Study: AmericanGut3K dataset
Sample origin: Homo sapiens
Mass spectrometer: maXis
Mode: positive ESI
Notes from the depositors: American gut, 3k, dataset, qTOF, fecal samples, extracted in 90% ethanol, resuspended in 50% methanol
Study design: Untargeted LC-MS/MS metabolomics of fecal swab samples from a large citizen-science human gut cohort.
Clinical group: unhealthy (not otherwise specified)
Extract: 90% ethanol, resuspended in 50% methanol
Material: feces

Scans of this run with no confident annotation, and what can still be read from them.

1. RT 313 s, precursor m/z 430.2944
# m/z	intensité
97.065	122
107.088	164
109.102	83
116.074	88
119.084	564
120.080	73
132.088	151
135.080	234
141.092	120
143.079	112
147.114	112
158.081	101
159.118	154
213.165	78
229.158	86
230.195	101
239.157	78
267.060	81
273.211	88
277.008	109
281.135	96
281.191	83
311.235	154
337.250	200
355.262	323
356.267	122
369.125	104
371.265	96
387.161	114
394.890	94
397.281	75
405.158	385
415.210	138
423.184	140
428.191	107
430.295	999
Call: Tentative composition C26H40NO4+.

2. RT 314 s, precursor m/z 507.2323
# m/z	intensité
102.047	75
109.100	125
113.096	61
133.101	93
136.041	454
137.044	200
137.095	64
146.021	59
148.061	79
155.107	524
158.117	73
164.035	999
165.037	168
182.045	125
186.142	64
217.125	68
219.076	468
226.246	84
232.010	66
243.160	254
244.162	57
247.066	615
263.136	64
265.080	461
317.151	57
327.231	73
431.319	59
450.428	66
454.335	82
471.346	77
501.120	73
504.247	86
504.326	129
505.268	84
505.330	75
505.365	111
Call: Tentative composition C25H35N2O9+. This scan alone may not settle the call.

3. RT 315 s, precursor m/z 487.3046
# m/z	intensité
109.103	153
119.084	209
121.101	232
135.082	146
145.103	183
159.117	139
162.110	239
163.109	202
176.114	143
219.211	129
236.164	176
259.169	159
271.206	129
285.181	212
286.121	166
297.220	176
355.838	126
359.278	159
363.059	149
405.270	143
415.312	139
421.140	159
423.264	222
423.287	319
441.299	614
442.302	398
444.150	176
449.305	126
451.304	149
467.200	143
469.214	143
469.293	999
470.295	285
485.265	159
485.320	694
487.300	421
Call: Tentative composition C29H43O6+.
